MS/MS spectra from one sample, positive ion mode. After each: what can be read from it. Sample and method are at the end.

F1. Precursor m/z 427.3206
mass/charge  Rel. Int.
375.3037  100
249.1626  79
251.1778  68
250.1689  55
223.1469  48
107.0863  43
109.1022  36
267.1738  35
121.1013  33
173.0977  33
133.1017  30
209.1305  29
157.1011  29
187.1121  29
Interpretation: Ion formula probably C28H43O3+. A better scan would help confirm this. Elutes at 7.9 min.

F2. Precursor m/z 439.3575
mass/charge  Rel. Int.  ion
161.1312  100
173.1325  73  C13H17+
109.1012  68  C8H13+
135.1170  64  C10H15+
149.1322  63  C11H17+
219.1750  56  C15H23O+
203.1791  53  C15H23+
191.1797  51  C14H23+
233.1890  50  C16H25O+
121.1021  45
119.0871  45
189.1623  45
159.1167  44  C12H15+
201.1656  44
Interpretation: Composition C30H47O2+; not identified further. Class: Prenol lipids. Elutes at 7.9 min.

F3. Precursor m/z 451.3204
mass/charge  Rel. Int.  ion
205.1955  100  C15H25+
149.0600  89  C9H9O2+
451.3177  44  C30H43O3+ (precursor)
189.0922  31
149.1320  26  C11H17+
135.1154  23
229.1193  22
203.1071  20  C13H15O2+
109.1007  18  C8H13+
206.1987  17
121.1018  16  C9H13+
137.1322  15  C10H17+
107.0873  14
201.1289  13
Interpretation: Ion formula probably C30H43O3+. A better scan would help confirm this. Elutes at 7.6 min.

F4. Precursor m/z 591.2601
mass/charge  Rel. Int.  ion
591.2598  100  C35H35N4O5+ (precursor)
531.2355  32
533.2525  18  C33H33N4O3+ (C2H2O2 lost)
532.2375  12
534.2523  6  C34H34N2O4+•
518.2222  3
461.2300  3
474.2381  2
515.2440  2  C33H31N4O2+ (C2H4O3 lost)
519.2370  2  C32H31N4O3+ (C3H4O2 lost)
563.2567  2
535.2682  2  C33H35N4O3+ (C2O2 lost)
438.3373  2
237.1309  2
Interpretation: Ion formula probably C35H35N4O5+. A better scan would help confirm this. Elutes at 7.8 min.

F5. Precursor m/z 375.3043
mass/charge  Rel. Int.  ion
375.3044  100  C28H39+ (precursor)
250.1713  86  C19H22+•
249.1631  74  C19H21+
251.1776  58
235.1471  47  C18H19+
209.1333  38  C16H17+
223.1481  37  C17H19+
157.1020  33  C12H13+
195.1180  30
211.1472  27  C16H19+
222.1379  19
208.1241  19  C16H16+•
221.1326  19  C17H17+
236.1523  15
Interpretation: Ion formula probably C28H39+. This ion alone may not settle the call. Elutes at 7.9 min.

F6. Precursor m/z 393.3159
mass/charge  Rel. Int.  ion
249.1642  100  C19H21+
250.1709  77  C19H22+•
375.3047  76  C28H39+ (H2O lost)
251.1787  63  C19H23+
235.1495  57
157.1011  47  C12H13+
223.1476  43  C17H19+
209.1323  40  C16H17+
195.1167  39  C15H15+
234.1403  30  C18H18+•
207.1171  24  C16H15+
221.1315  19  C17H17+
197.1316  19  C15H17+
208.1227  19
Interpretation: Ion formula probably C28H41O+. Elutes at 7.9 min.

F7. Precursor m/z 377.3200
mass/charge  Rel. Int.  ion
157.1015  100  C12H13+
377.3190  61  C28H41+ (precursor)
159.1164  48  C12H15+
149.1334  12
171.1171  12  C13H15+
158.1050  12
183.1180  9
211.1474  8  C16H19+
142.0780  8
251.1783  7  C19H23+
197.1298  7
253.1953  7  C19H25+
160.1208  6
121.1015  5  C9H13+
Interpretation: Ion formula probably C28H41+. Elutes at 8.0 min.

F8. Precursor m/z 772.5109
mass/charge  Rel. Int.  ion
597.4896  100  C39H65O4+
184.0736  94  C5H15NO4P+
598.4899  36
337.2748  25  C21H37O3+
220.1681  24
263.2391  23
392.1820  20  C17H31NO7P+
195.0033  18
599.4958  18
576.5348  15  C37H70NO3+
531.4050  15  C33H55O5+
317.2478  13  C21H33O2+
613.4845  13  C39H65O5+
149.1330  12  C11H17+
Interpretation: A weak lead: PS 35:3, C41H74NO10P, [M+H]+. Elutes at 7.8 min.

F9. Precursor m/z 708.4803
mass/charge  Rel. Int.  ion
533.4537  100  C34H61O4+
534.4583  20
453.3584  16  C27H49O5+
123.1173  15  C9H15+
217.1949  13  C16H25+
465.3598  13
180.1368  12
549.4389  12  C33H59NO5+•
299.2557  11
109.0987  10
135.1146  10
535.4670  10
211.0999  9
95.0849  9  C7H11+
Interpretation: Ion formula probably C36H71NO10P+. Elutes at 7.8 min.

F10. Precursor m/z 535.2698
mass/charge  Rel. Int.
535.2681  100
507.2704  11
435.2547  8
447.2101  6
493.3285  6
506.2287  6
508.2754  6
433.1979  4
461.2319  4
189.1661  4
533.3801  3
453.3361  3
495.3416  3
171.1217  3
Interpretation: No formula scored well. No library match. Elutes at 7.8 min.

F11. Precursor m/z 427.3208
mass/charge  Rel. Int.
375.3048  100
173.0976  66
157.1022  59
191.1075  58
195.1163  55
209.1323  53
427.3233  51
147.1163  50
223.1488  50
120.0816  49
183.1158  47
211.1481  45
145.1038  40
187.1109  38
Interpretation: Fragments with one fitting formula: 147.1163 C11H15+. No formula scored well. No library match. Elutes at 7.7 min.

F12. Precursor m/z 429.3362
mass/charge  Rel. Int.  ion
173.0967  100  C12H13O+
191.1072  83  C12H15O2+
149.1337  73
161.0963  58  C11H13O+
175.1103  51
109.1014  48  C8H13+
159.1174  48  C12H15+
171.1169  45  C13H15+
145.1022  45
107.0862  45  C8H11+
95.0858  41  C7H11+
147.1155  40
285.1822  40
133.1018  38  C10H13+
Interpretation: Likely formula C28H44O3 ([M+H]+, ion C28H45O3+). Class: Steroids and steroid derivatives. Elutes at 7.9 min.
Ranked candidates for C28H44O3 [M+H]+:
- Ergosterol peroxide, CC(C)C(C)C=CC(C)C1CCC2C1(C)CCC1C23C=CC2(CC(O)CCC12C)OO3: 0.30
- CC(C)CC=CC(C)C1CCC2C1(C)CCC1C23C=CC2(CC(C)(O)CCC12C)OO3: 0.09
- CC(C)C(C)C=CC(C)C1CCC2(C)C1CCC1C3(C)CCC(O)CC34C=CC12OO4: 0.04
- not listed: 0.57

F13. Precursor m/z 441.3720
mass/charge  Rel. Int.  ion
219.1390  100
135.0794  85  C9H11O+
203.1788  62  C15H23+
161.1320  53  C12H17+
121.1014  50  C9H13+
163.1488  47  C12H19+
123.1161  46  C9H15+
147.1176  44  C11H15+
145.1032  37
109.1017  35  C8H13+
189.1271  34  C13H17O+
173.1301  33
175.1485  33  C13H19+
187.1475  33  C14H19+
Interpretation: Composition C30H49O2+; not identified further. Elutes at 7.8 min.

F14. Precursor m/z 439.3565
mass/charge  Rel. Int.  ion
219.1742  100  C15H23O+
177.1640  28  C13H21+
220.1779  15
175.1489  9  C13H19+
439.3550  7  C30H47O2+ (precursor)
233.1893  7  C16H25O+
201.1635  6  C15H21+
161.1323  6  C12H17+
189.1640  5  C14H21+
191.1774  5
203.1791  5  C15H23+
147.1164  5  C11H15+
215.1786  4  C16H23+
109.1022  4
Interpretation: Likely formula C30H46O2 ([M+H]+, ion C30H47O2+). Class: Prenol lipids. Elutes at 7.9 min.

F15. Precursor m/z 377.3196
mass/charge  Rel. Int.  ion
157.1001  100  C12H13+
377.3217  26  C28H41+ (precursor)
375.3035  18
142.0778  18  C11H10+•
158.1031  16
169.1002  16  C13H13+
250.1698  14
223.1500  14
197.1271  14
235.1483  11  C18H19+
195.1160  10  C15H15+
107.0847  9  C8H11+
121.0695  9
309.2776  8
Interpretation: Ion formula probably C28H41+. Elutes at 7.8 min.

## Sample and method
Sample origin: Atta texana
Instrument: maXis
Method: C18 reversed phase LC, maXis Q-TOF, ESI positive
Setting: trash location TT
Material: ant trash material
Extract: dichloromethane-methanol (2:1)
Data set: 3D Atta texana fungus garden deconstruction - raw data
Keywords: Atta texana, Fungus-growing Atta texana
Repository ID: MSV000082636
